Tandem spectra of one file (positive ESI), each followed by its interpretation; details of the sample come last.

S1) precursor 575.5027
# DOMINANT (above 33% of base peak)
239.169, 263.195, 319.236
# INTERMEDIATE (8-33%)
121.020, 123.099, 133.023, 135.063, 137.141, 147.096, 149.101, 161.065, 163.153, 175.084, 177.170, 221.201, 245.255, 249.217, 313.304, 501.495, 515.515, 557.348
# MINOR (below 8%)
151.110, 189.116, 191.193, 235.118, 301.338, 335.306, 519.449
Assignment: Ion formula C37H67O4+; adduct and structure open. A better scan would help confirm this. Much of the strong signal is not assigned to this ion. Eluted at 904 s.

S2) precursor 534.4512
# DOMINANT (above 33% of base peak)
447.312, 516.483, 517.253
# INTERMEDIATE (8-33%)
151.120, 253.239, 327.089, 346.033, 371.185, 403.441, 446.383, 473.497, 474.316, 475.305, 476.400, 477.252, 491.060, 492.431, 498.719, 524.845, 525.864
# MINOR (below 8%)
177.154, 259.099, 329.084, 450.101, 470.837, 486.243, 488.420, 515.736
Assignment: Ion formula probably C33H60NO4+. A better scan would help confirm this. Much of the strong signal is not assigned to this ion. Eluted at 909 s.

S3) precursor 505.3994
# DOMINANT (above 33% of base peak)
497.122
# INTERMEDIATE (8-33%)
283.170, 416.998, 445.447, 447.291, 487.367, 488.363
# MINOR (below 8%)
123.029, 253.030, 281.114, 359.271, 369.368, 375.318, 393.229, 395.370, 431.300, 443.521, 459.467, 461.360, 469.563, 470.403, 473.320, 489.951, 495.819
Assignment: Ion formula probably C30H53N2O4+. A better scan would help confirm this. Much of the strong signal is not assigned to this ion. Eluted at 912 s.

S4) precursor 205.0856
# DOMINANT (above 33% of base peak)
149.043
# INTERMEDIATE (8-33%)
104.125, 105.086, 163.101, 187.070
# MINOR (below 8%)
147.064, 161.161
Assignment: Ion formula C12H13O3+; adduct and structure open. A better scan would help confirm this. Much of the strong signal is not assigned to this ion. Eluted at 912 s.

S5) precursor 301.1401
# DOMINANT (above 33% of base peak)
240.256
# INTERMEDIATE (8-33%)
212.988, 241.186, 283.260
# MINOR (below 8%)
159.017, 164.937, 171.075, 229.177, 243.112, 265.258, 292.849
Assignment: Ion formula C16H22NaO4+; adduct and structure open. This ion alone may not settle the call. Eluted at 914 s.

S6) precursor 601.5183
# DOMINANT (above 33% of base peak)
95.085 [C7H11+], 601.519 [C39H69O4+ (precursor)]
# INTERMEDIATE (8-33%)
93.070 [C7H9+], 97.101 [C7H13+], 107.085 [C8H11+], 109.101 [C8H13+], 121.101 [C9H13+], 123.117 [C9H15+], 135.117 [C10H15+], 149.133 [C11H17+], 163.148 [C12H19+], 247.242 [C18H31+], 263.237 [C18H31O+], 265.253 [C18H33O+]
# MINOR (below 8%)
91.054 [C7H7+], 111.080 [C7H11O+], 111.117 [C8H15+], 119.086 [C9H11+], 133.101 [C10H13+], 137.133 [C10H17+], 147.117 [C11H15+], 151.148 [C11H19+], 153.128 [C10H17O+], 161.133 [C12H17+], 165.164 [C12H21+], 175.148 [C13H19+], 177.164 [C13H21+], 245.227 [C18H29+]
Assignment: C39H69O4+; most likely C39H70O5 as [M+H-H2O]+. No structure assigned. Eluted at 918 s.

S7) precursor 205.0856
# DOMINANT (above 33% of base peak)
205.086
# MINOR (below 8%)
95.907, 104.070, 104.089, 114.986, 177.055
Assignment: Ion formula probably C12H13O3+. Eluted at 924 s.

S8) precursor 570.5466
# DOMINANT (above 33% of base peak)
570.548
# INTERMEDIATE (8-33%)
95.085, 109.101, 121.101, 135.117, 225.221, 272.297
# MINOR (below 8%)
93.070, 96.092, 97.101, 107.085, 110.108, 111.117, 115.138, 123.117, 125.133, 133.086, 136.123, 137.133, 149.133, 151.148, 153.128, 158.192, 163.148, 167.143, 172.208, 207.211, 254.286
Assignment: Low-mass fragments fit 163.148 C12H19+, 153.128 C10H17O+, 151.148 C11H19+, 149.133 C11H17+, 137.133 C10H17+, 135.117 C10H15+, 133.086 C6H13O3+, 125.133 C9H17+, 123.117 C9H15+, 121.101 C9H13+, 111.117 C8H15+, 109.101 C8H13+, 107.085 C8H11+, 97.101 C7H13+, 95.085 C7H11+, 93.070 C7H9+. No confident formula. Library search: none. Eluted at 925 s.

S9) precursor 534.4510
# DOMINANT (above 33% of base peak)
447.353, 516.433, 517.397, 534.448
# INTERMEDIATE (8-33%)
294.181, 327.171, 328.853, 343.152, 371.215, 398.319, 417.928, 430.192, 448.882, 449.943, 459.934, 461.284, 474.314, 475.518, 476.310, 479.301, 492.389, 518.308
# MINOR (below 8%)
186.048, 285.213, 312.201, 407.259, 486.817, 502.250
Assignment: Ion formula probably C33H60NO4+. A better scan would help confirm this. Much of the strong signal is not assigned to this ion. Eluted at 930 s.

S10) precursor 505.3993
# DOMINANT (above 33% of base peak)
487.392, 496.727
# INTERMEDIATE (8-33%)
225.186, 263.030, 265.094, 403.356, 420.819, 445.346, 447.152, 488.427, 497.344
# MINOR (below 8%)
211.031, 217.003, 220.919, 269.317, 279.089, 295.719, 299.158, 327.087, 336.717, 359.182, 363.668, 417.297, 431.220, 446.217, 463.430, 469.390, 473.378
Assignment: Ion formula probably C30H53N2O4+. A better scan would help confirm this. Eluted at 934 s.

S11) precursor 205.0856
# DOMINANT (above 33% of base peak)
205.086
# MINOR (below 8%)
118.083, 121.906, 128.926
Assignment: Ion formula probably C12H13O3+. Eluted at 936 s.

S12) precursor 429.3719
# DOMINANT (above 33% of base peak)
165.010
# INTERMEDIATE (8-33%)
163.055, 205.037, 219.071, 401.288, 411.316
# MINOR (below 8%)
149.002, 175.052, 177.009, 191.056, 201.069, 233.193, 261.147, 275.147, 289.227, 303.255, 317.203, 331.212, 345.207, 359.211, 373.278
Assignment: Ion formula C29H49O2+; adduct and structure open. A better scan would help confirm this. Much of the strong signal is not assigned to this ion. Eluted at 948 s.

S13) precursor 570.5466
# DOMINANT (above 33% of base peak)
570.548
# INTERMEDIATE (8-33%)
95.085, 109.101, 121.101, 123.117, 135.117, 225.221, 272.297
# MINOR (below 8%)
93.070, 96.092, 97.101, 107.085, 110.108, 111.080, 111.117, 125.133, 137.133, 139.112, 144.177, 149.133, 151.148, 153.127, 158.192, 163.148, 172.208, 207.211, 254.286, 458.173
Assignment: Low-mass fragments fit 163.148 C12H19+, 153.127 C10H17O+, 151.148 C11H19+, 149.133 C11H17+, 137.133 C10H17+, 135.117 C10H15+, 125.133 C9H17+, 123.117 C9H15+, 121.101 C9H13+, 111.117 C8H15+, 109.101 C8H13+, 107.085 C8H11+, 97.101 C7H13+, 95.085 C7H11+, 93.070 C7H9+. No confident formula. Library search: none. Eluted at 948 s.

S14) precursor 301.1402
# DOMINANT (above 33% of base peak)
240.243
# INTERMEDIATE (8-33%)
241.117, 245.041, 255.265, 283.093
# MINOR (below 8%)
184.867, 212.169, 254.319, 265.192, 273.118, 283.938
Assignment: Ion formula probably C16H22NaO4+. A better scan would help confirm this. Eluted at 949 s.

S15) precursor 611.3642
# DOMINANT (above 33% of base peak)
499.239 [C32H36O3P+]
# INTERMEDIATE (8-33%)
443.177 [C28H28O3P+], 555.302 [C36H44O3P+ (loss of C4H8)]
Assignment: Ion formula probably C40H52O3P+. Likely class: Benzene and substituted derivatives. Eluted at 950 s.
Possible structures for C40H51O3P [M+H]+ (probability): CC(C)(C)c1ccc(OP(Oc2ccc(-c3ccccc3)cc2)Oc2ccc(C(C)(C)C)cc2C(C)(C)C)c(C(C)(C)C)c1 (in silico): 10%; not listed: 90%

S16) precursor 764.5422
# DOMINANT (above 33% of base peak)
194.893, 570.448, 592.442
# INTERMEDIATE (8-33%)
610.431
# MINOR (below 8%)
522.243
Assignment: Ion formula probably C40H79NO10P+. A better scan would help confirm this. Eluted at 952 s.

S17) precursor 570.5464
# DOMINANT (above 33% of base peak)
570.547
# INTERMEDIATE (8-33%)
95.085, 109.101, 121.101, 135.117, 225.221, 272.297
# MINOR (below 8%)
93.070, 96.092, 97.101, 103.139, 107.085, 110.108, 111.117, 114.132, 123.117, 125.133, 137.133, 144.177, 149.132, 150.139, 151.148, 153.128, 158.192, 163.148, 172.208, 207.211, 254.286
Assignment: Low-mass fragments fit 163.148 C12H19+, 153.128 C10H17O+, 151.148 C11H19+, 149.132 C11H17+, 137.133 C10H17+, 135.117 C10H15+, 125.133 C9H17+, 123.117 C9H15+, 121.101 C9H13+, 111.117 C8H15+, 109.101 C8H13+, 107.085 C8H11+, 97.101 C7H13+, 95.085 C7H11+, 93.070 C7H9+. No confident formula. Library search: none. Eluted at 957 s.

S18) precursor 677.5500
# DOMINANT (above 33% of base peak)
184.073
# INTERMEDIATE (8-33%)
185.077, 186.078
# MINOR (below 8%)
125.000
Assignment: Ion formula probably C37H76N2O6P+. The selected precursor is its M+2 isotope peak. Eluted at 957 s.

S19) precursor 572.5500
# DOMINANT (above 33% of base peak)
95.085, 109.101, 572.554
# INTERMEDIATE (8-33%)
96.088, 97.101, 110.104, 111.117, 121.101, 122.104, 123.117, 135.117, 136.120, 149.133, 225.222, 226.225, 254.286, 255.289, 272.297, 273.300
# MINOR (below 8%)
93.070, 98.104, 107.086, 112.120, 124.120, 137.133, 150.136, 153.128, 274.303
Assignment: Low-mass fragments fit 153.128 C10H17O+, 149.133 C11H17+, 137.133 C10H17+, 135.117 C10H15+, 123.117 C9H15+, 121.101 C9H13+, 111.117 C8H15+, 109.101 C8H13+, 107.086 C8H11+, 97.101 C7H13+, 95.085 C7H11+, 93.070 C7H9+. No confident formula. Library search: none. Eluted at 960 s.

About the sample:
Organism or sample type: Homo sapiens
Acquired on: LTQ Velos ETD
Method: LC-MS/MS lipidomics positive mode
Clinical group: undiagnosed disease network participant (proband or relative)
Material: blood plasma
Project: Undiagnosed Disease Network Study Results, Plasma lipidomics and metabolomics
